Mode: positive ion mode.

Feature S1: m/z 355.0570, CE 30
**strong** 223.015 [C7H8N2NaO3S+] 72.081 [C4H10N+]
**weak** 308.899
-> Best ion formula, uncertain: C12H16N2NaO7S+. This ion alone may not settle the call. Estimated probability 0.69.

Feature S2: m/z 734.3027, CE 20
**strong** 734.302 [C29H48N7O13S+ (precursor)] 373.170 362.136 [C18H16N7O2+] 355.159 244.127 129.099
**weak** 585.251 490.232 337.149 226.116
-> C29H48N7O13S+; most likely C29H47N7O13S as [M+H]+. No structure assigned. Estimated probability 0.95.

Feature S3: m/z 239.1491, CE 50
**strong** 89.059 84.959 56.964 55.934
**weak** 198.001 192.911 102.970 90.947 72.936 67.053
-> [M+H]+ of C10H22O6; probably pentaethylene glycol, OCCOCCOCCOCCOCCO or a near isomer. Some main peaks are unassigned, so the spectrum may be mixed.

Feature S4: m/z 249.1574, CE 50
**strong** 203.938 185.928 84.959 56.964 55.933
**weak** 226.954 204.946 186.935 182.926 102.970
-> Likely inorganic or metal-containing ion. This scan alone may not settle the call. Estimated probability 0.78.

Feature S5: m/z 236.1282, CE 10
**strong** 236.128 [C13H18NO3+ (precursor)] 190.123 [C12H16NO+ loss of CH2O2]
**weak** 213.969 213.923 195.959 191.126 178.086 [C10H12NO2+ loss of C3H6O]
-> C13H18NO3+; most likely C13H17NO3 as [M+H]+. No structure assigned. Estimated probability 0.86.
Structure candidates for C13H17NO3 [M+H]+, most likely first: CC(=O)C(C)NC(Cc1ccccc1)C(=O)O (in silico), p=10%; not listed, p=90%

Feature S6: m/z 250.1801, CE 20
**strong** 250.180 [C15H24NO2+ (precursor)] 232.170 [C15H22NO+ loss of H2O] 226.954 189.127 [C13H17O+ loss of C2H7NO]
**weak** 208.944 203.938 130.050 95.086 [C7H11+] 81.070 [C6H9+] 58.065 [C3H8N+]
-> Best ion formula, uncertain: C15H24NO2+. Estimated probability 0.80.

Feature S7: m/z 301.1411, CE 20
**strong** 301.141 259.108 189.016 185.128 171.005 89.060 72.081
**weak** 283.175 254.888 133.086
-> Best ion formula, uncertain: C16H22NaO4+.

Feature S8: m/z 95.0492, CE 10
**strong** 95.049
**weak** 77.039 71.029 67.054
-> C6H7O+; most likely C6H6O as [M+H]+. No structure assigned.

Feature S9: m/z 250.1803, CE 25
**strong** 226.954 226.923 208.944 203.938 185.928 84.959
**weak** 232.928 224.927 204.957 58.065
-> Likely inorganic or metal-containing ion. Estimated probability 0.80.

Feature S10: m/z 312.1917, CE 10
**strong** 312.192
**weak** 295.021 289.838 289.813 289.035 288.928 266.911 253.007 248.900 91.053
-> The ion is C15H26N3O4+. This scan alone may not settle the call.

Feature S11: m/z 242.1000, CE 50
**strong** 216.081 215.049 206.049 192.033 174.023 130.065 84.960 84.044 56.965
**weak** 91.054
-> The ion is C9H17NNaO5+. This scan alone may not settle the call. Some main peaks are unassigned, so the spectrum may be mixed.

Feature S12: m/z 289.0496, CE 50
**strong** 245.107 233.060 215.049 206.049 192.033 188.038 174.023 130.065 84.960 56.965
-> Reads as calcium adduct ion (CaC12H13N2O4+). Estimated probability 0.55.

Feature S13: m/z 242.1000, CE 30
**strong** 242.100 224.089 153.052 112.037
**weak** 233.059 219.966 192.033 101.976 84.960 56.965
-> [M+Na]+ of C9H17NO5; best candidate, uncertain: pantothenic acid, CC(C)(CO)C(O)C(=O)NCCC(=O)O.

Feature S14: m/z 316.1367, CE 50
**strong** 143.031 [C4H8NaO4+] 139.050 120.081 [C8H10N+] 102.055 [C4H8NO2+] 86.097 [C5H12N+] 84.081 [C5H10N+] 84.045 [C4H6NO+] 70.065 [C4H8N+] 57.070 [C4H9+] 56.965
-> C12H23NNaO7+; most likely C12H23NO7 as [M+Na]+. No structure assigned. Class: Carboxylic acids and derivatives. This scan alone may not settle the call. Estimated probability 0.92.
Structure candidates for C12H23NO7 [M+Na]+, most likely first: CCC(C)C(NC(C=O)C(O)C(O)C(O)CO)C(=O)O (in silico), p=12%; CC(C)CC(NC(C=O)C(O)C(O)C(O)CO)C(=O)O, p=12%; CC(C)CC(NC1OC(CO)C(O)C(O)C1O)C(=O)O, p=3%; not listed, p=73%

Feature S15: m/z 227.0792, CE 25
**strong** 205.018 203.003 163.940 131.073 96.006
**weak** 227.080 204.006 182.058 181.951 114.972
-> The ion is C11H12N2NaO2+. This scan alone may not settle the call. Some main peaks are unassigned, so the spectrum may be mixed.

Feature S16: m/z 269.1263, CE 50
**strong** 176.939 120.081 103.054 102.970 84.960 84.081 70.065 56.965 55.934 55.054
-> Reads as calcium adduct ion (CaC9H25O6+). Estimated probability 0.55.

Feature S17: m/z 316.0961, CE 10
**strong** 316.096 [C12H18N3O5S+ (precursor)] 203.048 [C7H11N2O3S+]
**weak** 310.937 297.875 293.898 292.960 292.927 274.950 274.916 213.069 [C9H13N2O2S+]
-> C12H18N3O5S+; most likely C12H17N3O5S as [M+H]+. No structure assigned. Class: Carboxylic acids and derivatives. This scan alone may not settle the call. Estimated probability 0.89.

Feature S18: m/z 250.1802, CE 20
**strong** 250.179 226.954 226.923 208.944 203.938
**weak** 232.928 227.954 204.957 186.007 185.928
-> Likely inorganic or metal-containing ion. Estimated probability 0.80.

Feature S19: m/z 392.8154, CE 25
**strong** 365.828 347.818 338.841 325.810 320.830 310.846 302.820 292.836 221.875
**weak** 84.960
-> Likely inorganic or metal-containing ion. Estimated probability 0.80.

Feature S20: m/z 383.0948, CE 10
**strong** 383.095 [C15H20NaO10+ (precursor)] 207.062 [C9H12NaO4+]
**weak** 359.911 337.012 319.001
-> C15H20NaO10+; most likely C15H20O10 as [M+Na]+. No structure assigned. Class: Organooxygen compounds. Estimated probability 0.83.

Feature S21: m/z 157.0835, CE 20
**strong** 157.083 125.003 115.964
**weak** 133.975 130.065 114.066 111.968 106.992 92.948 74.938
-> Best ion formula, uncertain: C6H14NaO3+. The call may need more than this one scan.

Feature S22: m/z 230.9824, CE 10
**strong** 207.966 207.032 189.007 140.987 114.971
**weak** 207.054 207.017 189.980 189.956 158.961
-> Likely inorganic or metal-containing ion. Estimated probability 0.80.

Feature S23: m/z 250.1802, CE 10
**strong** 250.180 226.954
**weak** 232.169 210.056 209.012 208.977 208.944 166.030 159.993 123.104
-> Best ion formula, uncertain: C15H24NO2+.

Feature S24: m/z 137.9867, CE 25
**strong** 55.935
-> Likely inorganic or metal-containing ion. Estimated probability 0.65.

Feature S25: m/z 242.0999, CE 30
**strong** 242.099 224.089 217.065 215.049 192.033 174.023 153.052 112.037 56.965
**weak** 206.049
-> Best ion formula, uncertain: C9H17NNaO5+.

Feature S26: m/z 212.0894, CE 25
**strong** 212.089 [C8H15NNaO4+ (precursor)]
**weak** 194.079 [C8H13NNaO3+ loss of H2O] 151.037 [C6H8NaO3+ loss of C2H7NO] 113.964
-> Best ion formula, uncertain: C8H15NNaO4+. Estimated probability 0.64.

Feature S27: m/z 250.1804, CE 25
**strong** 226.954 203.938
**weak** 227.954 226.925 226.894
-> Likely inorganic or metal-containing ion. Estimated probability 0.80.

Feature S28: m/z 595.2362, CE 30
**strong** 373.135 [C14H21N4O8+] 244.093 [C9H14N3O5+] 227.066 [C9H11N2O5+] 226.082 [C9H12N3O4+] 223.108 [C11H15N2O3+] 216.098 [C8H14N3O4+] 166.086 [C9H12NO2+] 120.081 [C8H10N+] 102.055 [C4H8NO2+] 87.055 [C3H7N2O+]
-> Best ion formula, uncertain: C25H35N6O11+. Estimated probability 0.53.

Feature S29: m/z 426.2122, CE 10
**strong** 426.212 [C21H32NO8+ (precursor)]
**weak** 250.180 [C15H24NO2+] 58.065 [C3H8N+]
-> Tentatively O-Desmethyltramadol glucuronide, CN(C)CC1CCCCC1(O)c1cccc(OC2OC(C(=O)O)C(O)C(O)C2O)c1 or a related isomer (C21H31NO8, [M+H]+). Class: Organooxygen compounds. Estimated probability 0.51.
Structure candidates for C21H31NO8 [M+H]+, most likely first: O-Desmethyltramadol glucuronide, CN(C)CC1CCCCC1(O)c1cccc(OC2OC(C(=O)O)C(O)C(O)C2O)c1, p=51%; CN(C)CC1CCCCC1(OC1OC(C(=O)O)C(O)C(O)C1O)c1cccc(O)c1, p=11%; not listed, p=38%

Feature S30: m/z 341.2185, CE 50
**strong** 197.128 [C10H17N2O2+] 196.144 [C10H18N3O+] 171.112 [C8H15N2O2+] 154.085 153.101 [C8H13N2O+] 110.095
**weak** 176.938 126.090 110.059 56.963
-> Best ion formula, uncertain: C16H29N4O4+. Estimated probability 0.66.

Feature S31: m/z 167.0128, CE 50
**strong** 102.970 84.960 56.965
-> Reads as calcium adduct ion (CaC5H7N2O2+). Estimated probability 0.75.

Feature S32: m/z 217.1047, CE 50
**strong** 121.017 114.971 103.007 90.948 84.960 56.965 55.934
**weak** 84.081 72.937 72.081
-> Best ion formula, uncertain: C8H18NaO5+. The call may need more than this one scan. Some main peaks are unassigned, so the spectrum may be mixed.

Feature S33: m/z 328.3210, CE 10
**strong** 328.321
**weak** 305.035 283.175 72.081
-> Best ion formula, uncertain: C20H42NO2+.

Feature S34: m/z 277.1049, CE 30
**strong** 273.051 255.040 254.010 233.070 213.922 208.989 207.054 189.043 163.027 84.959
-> Best ion formula, uncertain: C10H22KO6+. This ion alone may not settle the call. Some main peaks are unassigned, so the spectrum may be mixed.

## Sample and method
Study organism: Homo sapiens
Project: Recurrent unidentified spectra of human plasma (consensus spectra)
